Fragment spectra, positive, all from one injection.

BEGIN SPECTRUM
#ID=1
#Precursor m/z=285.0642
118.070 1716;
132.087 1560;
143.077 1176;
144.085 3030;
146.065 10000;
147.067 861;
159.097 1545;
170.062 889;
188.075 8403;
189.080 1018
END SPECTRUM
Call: Tentative composition C11H14N2O5P+. Much of the strong signal is not assigned to this ion. tR 1.4 min.

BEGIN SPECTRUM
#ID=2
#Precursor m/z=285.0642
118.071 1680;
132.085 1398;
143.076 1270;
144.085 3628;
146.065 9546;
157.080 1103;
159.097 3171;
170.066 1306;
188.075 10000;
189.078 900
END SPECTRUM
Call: Tentative composition C11H14N2O5P+. Much of the strong signal is not assigned to this ion. tR 1.4 min.

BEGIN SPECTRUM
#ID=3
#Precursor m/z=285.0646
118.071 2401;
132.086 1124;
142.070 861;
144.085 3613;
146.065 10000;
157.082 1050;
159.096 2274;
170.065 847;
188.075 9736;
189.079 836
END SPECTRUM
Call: Tentative composition C11H14N2O5P+. Much of the strong signal is not assigned to this ion. tR 1.5 min.

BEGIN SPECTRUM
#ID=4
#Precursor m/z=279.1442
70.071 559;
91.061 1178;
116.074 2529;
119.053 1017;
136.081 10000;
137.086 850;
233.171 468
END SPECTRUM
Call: Tentative composition C12H23O7+. The call may need more than this one scan. Much of the strong signal is not assigned to this ion. tR 1.9 min.

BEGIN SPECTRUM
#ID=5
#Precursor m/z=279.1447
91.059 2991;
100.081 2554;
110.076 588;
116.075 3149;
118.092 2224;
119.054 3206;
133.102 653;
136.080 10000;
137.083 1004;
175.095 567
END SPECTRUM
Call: Tentative composition C12H23O7+. The call may need more than this one scan. Much of the strong signal is not assigned to this ion. tR 2.1 min.

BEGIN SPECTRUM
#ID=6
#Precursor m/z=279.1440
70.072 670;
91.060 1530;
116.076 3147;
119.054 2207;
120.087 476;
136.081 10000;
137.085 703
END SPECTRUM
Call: Tentative composition C12H23O7+. The call may need more than this one scan. Much of the strong signal is not assigned to this ion. tR 2.4 min.

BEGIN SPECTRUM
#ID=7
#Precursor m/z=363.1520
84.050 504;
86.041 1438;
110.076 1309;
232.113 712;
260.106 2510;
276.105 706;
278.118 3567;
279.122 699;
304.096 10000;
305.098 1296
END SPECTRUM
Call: Tentative composition C16H24N2NaO6+. This ion alone may not settle the call. (p = 0.65). tR 2.5 min.

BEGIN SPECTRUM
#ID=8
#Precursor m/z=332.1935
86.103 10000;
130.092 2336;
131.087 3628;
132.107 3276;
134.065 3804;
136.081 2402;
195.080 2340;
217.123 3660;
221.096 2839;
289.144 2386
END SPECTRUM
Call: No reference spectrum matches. No confident formula. Low-mass fragments fit 131.087 C10H11+. tR 2.7 min.

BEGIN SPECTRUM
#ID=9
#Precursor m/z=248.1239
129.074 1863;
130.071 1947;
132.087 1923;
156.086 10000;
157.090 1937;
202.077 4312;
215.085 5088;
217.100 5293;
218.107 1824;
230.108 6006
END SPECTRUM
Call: Reads as metal adduct ion. (p = 0.51). tR 2.7 min.

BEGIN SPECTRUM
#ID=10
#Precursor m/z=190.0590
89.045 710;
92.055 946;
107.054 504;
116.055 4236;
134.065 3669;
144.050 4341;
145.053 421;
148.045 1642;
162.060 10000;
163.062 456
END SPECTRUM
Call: Likely aluminium adduct ion: AlC10H11O2+. (p = 0.58). tR 2.8 min.

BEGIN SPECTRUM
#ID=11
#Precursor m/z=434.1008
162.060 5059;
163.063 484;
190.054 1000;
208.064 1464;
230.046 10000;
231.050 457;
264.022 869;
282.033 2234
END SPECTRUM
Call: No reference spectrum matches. Candidate ion formulas, none certain: C15H21N3O10P+ 0.09. tR 2.9 min.

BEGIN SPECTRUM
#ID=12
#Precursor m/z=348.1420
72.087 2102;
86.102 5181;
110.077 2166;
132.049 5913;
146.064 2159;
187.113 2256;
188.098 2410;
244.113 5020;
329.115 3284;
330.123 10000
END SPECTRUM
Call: Likely calcium adduct ion: CaC13H28N2O4S+. (p = 0.51). tR 3.1 min.

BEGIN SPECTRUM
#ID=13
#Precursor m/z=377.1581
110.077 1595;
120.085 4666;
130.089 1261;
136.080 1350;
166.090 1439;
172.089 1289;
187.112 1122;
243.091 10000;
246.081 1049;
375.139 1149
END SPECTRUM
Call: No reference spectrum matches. No confident formula. tR 3.3 min.

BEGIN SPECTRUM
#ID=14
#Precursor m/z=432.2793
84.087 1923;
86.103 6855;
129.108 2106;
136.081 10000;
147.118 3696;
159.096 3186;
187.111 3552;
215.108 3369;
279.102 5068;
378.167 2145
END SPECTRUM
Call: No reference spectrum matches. No confident formula. Low-mass fragments fit 147.118 C11H15+. tR 3.8 min.

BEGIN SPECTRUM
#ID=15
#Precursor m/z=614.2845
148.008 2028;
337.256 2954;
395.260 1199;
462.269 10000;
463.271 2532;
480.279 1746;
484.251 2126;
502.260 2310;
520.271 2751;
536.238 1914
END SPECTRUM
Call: Tentative composition C26H49N2O10S2+. The selected precursor is its M+1 isotope peak. (p = 0.58). tR 4.2 min.

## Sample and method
Species: Mus musculus
MS platform: impact
Latitude and longitude as deposited: 32.84 N, 117.26 W
Material: feces
Health: healthy
Infection phase: pre
Method: LC-MS C18 positive ESI, maXis Impact
Treatment: uninfected control
Extract: 50% methanol
Time: day 0 post-infection
